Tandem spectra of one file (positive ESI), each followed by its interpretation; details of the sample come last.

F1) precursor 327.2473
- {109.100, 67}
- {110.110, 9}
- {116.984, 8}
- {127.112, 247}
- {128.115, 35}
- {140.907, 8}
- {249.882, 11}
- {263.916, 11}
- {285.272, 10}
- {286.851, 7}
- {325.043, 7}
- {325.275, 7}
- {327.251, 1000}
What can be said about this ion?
Tentative formulas, best first: C18H35N2OS+ 0.08. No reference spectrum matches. Retention 423 s.

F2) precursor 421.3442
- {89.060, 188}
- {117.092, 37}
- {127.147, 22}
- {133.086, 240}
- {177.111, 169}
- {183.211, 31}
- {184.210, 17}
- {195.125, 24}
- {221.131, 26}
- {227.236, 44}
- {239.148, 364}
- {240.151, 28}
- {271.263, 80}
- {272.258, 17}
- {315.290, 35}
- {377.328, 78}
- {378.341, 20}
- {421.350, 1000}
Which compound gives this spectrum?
Fragments with one fitting formula: 127.147 C9H19+, 117.092 C6H13O2+, 89.060 C4H9O2+. Possible markers: 89.060 (polyethylene glycol unit). No confident formula. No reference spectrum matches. Retention 424 s.

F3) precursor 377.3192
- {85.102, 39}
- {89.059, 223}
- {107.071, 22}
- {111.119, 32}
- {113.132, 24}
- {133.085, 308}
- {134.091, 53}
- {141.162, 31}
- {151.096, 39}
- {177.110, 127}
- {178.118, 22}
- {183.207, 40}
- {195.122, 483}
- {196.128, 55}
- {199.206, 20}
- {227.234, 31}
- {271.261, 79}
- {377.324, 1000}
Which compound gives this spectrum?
Fragments with one fitting formula: 141.162 C10H21+, 113.132 C8H17+, 89.059 C4H9O2+, 85.102 C6H13+. Possible markers: 89.059 (polyethylene glycol unit). No confident formula. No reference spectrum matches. Retention 424 s.

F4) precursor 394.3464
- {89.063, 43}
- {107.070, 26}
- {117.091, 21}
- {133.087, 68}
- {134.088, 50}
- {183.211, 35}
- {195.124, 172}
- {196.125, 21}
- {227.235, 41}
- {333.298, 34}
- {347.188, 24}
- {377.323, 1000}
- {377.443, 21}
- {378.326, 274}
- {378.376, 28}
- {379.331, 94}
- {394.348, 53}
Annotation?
Neutral losses: NH3 to 377.323. Tentative formulas, best first: C28H44N+ 0.82. The first would be C28H43N as [M+H]+. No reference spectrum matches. Retention 425 s.

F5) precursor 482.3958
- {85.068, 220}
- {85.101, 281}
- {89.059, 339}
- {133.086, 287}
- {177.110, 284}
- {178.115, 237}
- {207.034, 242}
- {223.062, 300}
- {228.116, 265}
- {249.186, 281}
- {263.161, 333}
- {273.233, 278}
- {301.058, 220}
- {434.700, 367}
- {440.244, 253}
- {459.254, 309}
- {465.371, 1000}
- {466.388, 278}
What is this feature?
Neutral losses: NH3 to 465.371. Fragments with one fitting formula: 89.059 C4H9O2+, 85.101 C6H13+. Possible markers: 89.059 (polyethylene glycol unit). No confident formula. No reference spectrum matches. Retention 426 s.

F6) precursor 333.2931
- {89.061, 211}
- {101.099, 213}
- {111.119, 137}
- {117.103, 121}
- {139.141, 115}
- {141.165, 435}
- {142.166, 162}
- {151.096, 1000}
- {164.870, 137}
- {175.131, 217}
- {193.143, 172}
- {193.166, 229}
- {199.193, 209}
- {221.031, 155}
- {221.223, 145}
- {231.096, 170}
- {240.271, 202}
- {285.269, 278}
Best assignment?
Fragments with one fitting formula: 141.165 C10H21+, 117.103 C5H13N2O+, 89.061 C4H9O2+. Possible markers: 89.061 (polyethylene glycol unit). No confident formula. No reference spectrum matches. Retention 426 s.

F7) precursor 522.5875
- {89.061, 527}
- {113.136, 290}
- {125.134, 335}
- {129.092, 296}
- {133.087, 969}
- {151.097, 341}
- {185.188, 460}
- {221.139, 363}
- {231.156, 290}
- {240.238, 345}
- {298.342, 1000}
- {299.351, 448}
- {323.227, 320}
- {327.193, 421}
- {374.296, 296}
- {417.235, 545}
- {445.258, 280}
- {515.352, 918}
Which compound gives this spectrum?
Fragments with one fitting formula: 125.134 C9H17+, 89.061 C4H9O2+. Possible markers: 89.061 (polyethylene glycol unit). No confident formula. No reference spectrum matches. Retention 427 s.

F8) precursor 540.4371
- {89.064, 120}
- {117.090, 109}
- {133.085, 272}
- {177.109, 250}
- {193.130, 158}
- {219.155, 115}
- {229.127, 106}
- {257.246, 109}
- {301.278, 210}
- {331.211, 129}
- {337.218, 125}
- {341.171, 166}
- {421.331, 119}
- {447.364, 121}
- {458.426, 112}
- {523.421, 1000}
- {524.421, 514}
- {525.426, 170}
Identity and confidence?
No confident formula. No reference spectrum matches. Retention 432 s.

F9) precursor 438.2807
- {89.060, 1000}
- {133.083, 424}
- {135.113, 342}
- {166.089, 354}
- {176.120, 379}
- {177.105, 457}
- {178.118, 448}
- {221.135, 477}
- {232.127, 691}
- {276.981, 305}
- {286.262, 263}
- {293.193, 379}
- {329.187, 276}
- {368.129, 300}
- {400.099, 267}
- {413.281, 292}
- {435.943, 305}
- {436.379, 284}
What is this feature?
Fragments with one fitting formula: 89.060 C4H9O2+. Possible markers: 89.060 (polyethylene glycol unit). No confident formula. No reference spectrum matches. Retention 432 s.

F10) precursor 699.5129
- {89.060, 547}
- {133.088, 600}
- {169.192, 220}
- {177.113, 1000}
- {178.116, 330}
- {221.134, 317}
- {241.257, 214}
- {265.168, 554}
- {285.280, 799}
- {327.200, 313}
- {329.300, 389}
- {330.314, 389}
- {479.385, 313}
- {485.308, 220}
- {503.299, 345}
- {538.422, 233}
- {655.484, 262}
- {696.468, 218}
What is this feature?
Fragments with one fitting formula: 89.060 C4H9O2+. Possible markers: 89.060 (polyethylene glycol unit). No confident formula. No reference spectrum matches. Retention 437 s.

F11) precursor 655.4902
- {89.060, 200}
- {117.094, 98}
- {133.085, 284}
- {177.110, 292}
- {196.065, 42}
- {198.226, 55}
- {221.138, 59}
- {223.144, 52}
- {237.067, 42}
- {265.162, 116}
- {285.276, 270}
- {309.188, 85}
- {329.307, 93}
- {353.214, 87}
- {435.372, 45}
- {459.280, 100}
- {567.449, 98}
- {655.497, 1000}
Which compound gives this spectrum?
Ion C34H71O11+, likely [M+H]+ of C34H70O11; structure open. Likely class: Organooxygen compounds. A better scan would help confirm this. Confidence 0.83. Retention 438 s.
Candidates for C34H70O11 [M+H]+, with the chance of each: CCCCCCCCCCCCCCOCCOCCOCCOCCOCCOCCOCCOCCOCCOCCO (38%) | not listed (62%)
Annotated peaks: 89.060 C4H9O2+ | 133.085 C6H13O3+ | 177.110 C8H17O4+ | 221.138 C10H21O5+ | 265.162 C12H25O6+ | 285.276 C18H37O2+ | 329.307 C20H41O3+ | 435.372 C24H51O6+ | 459.280 C20H43O11+ | 567.449 C30H63O9+ (loss of C4H8O2) | 655.497 C34H71O11+ (precursor)

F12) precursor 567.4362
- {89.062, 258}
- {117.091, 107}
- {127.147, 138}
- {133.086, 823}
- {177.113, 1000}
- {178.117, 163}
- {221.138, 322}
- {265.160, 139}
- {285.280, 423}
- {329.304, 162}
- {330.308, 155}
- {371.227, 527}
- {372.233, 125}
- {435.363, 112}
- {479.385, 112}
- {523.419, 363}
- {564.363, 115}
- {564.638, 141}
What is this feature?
Fragments with one fitting formula: 127.147 C9H19+. No confident formula. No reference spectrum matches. Retention 441 s.

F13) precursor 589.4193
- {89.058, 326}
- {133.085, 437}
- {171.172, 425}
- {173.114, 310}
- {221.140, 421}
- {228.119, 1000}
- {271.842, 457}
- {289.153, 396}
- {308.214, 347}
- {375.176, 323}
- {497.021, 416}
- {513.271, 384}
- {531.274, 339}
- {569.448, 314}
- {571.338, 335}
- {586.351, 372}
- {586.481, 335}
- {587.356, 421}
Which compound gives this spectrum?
Fragments with one fitting formula: 89.058 C4H9O2+. Possible markers: 89.058 (polyethylene glycol unit). No confident formula. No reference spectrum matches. Retention 442 s.

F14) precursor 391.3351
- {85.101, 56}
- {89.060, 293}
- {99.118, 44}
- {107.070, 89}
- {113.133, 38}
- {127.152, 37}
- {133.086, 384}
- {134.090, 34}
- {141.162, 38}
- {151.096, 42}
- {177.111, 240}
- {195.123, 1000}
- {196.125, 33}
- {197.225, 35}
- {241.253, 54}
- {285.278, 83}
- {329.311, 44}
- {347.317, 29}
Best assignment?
Fragments with one fitting formula: 107.070 C4H11O3+, 89.060 C4H9O2+, 85.101 C6H13+. Possible markers: 89.060 (polyethylene glycol unit). No confident formula. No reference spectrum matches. Retention 445 s.

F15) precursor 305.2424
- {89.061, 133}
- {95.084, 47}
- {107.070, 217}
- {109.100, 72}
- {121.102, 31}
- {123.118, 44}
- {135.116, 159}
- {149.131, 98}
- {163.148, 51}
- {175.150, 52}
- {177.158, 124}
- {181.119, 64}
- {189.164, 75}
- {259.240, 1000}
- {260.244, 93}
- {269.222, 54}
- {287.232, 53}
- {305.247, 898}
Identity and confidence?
Tentative formulas, best first: C15H33N2O4+ 0.83. The first would be C15H32N2O4 as [M+H]+. Assuming C15H33N2O4+: fragments: 287.232 C15H31N2O3+, 269.222 C15H29N2O2+, 259.240 C14H31N2O2+, 189.164 C14H21+, 181.119 C6H17N2O4+, 177.158 C8H21N2O2+, 163.148 C12H19+, 149.131 C11H17+, 135.116 C10H15+, 123.118 C9H15+, 109.100 C8H13+, 107.070 C4H11O3+, 95.084 C7H11+. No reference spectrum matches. Retention 446 s.

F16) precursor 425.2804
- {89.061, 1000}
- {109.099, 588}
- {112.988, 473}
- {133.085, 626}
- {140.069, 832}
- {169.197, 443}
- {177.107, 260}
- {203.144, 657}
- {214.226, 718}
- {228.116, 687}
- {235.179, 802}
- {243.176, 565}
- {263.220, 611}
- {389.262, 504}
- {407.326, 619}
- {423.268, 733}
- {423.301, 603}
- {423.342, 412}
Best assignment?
Neutral losses: 2 H2O to 389.262. Fragments with one fitting formula: 89.061 C4H9O2+. Possible markers: 89.061 (polyethylene glycol unit). No confident formula. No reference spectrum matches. Retention 449 s.

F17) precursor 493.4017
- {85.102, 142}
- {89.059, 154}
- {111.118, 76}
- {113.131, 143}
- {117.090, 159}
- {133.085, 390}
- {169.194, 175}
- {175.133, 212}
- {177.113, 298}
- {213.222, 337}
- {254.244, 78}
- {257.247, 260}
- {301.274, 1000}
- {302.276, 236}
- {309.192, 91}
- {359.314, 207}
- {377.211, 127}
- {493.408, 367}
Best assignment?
Fragments with one fitting formula: 169.194 C12H25+, 113.131 C8H17+, 111.118 C8H15+, 89.059 C4H9O2+, 85.102 C6H13+. Possible markers: 89.059 (polyethylene glycol unit). No confident formula. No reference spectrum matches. Retention 452 s.

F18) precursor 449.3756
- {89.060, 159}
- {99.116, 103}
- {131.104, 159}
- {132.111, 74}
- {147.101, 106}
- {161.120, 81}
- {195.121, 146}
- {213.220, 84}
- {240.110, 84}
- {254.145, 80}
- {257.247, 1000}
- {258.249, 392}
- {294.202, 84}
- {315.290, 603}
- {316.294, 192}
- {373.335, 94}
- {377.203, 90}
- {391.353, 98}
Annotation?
Fragments with one fitting formula: 132.111 C5H14N3O+, 99.116 C7H15+, 89.060 C4H9O2+. Possible markers: 89.060 (polyethylene glycol unit). No confident formula. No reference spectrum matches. Retention 457 s.

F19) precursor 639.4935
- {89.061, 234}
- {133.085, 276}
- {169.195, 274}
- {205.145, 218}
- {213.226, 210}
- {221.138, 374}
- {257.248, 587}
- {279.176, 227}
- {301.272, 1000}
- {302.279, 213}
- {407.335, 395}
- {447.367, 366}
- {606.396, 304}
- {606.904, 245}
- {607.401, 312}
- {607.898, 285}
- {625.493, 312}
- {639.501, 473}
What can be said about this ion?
Fragments with one fitting formula: 169.195 C12H25+, 89.061 C4H9O2+. Possible markers: 89.061 (polyethylene glycol unit). No confident formula. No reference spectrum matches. Retention 459 s.

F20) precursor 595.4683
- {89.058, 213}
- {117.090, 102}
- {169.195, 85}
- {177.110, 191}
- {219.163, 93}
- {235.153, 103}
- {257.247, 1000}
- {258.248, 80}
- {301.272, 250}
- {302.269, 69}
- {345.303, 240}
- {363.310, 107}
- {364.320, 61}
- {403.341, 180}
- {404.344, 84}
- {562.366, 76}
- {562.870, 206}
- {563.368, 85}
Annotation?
Fragments with one fitting formula: 169.195 C12H25+, 89.058 C4H9O2+. Possible markers: 89.058 (polyethylene glycol unit). Tentative formulas, best first: C34H63N2O6+ 0.09. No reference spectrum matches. Retention 462 s.

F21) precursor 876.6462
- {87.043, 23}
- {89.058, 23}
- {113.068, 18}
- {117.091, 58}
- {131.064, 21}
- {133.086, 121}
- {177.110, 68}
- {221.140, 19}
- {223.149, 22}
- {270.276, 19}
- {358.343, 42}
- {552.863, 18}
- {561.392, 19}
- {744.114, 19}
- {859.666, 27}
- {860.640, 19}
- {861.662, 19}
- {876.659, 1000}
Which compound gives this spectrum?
Fragments with one fitting formula: 89.058 C4H9O2+, 87.043 C4H7O2+. Possible markers: 89.058 (polyethylene glycol unit). No confident formula. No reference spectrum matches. Retention 469 s.

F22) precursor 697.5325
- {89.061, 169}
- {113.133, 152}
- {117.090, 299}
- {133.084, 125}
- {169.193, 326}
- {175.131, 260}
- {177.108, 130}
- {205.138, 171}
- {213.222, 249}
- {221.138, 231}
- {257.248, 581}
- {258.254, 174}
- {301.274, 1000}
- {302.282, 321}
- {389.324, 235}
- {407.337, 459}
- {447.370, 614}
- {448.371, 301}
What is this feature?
Fragments with one fitting formula: 169.193 C12H25+, 113.133 C8H17+, 89.061 C4H9O2+. Possible markers: 89.061 (polyethylene glycol unit). No confident formula. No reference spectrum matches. Retention 471 s.

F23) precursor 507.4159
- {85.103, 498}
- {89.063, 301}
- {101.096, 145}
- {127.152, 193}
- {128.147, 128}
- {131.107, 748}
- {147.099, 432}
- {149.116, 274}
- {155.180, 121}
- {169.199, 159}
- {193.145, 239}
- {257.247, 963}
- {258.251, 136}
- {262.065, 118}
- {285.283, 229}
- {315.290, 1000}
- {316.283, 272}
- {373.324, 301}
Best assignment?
Fragments with one fitting formula: 155.180 C11H23+, 149.116 C7H17O3+, 85.103 C6H13+. No confident formula. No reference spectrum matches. Retention 472 s.

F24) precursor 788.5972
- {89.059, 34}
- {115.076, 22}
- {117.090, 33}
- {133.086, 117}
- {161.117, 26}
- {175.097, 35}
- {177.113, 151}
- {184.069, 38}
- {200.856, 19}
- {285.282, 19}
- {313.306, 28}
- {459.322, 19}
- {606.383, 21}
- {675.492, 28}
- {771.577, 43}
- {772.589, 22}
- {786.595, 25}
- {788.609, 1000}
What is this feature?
Fragments with one fitting formula: 89.059 C4H9O2+. Possible markers: 89.059 (polyethylene glycol unit). No confident formula. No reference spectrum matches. Retention 472 s.

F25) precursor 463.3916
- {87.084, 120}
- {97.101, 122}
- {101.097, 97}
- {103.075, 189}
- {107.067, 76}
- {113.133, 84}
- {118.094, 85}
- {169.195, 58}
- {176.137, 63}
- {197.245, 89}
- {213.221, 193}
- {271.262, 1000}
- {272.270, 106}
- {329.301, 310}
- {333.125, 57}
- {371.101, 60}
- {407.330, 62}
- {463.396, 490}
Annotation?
Fragments with one fitting formula: 169.195 C12H25+, 113.133 C8H17+, 97.101 C7H13+. Tentative formulas, best first: C28H51N2O3+ 0.17; C26H56O4P+ 0.11. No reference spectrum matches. Retention 476 s.

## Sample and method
Species: Homo sapiens
Instrument: maXis
Preparation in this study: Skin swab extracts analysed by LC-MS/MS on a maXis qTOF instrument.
Sample metadata: material: skin swab extract
Data set: skin swabs
Keywords: skin swabs, lesions
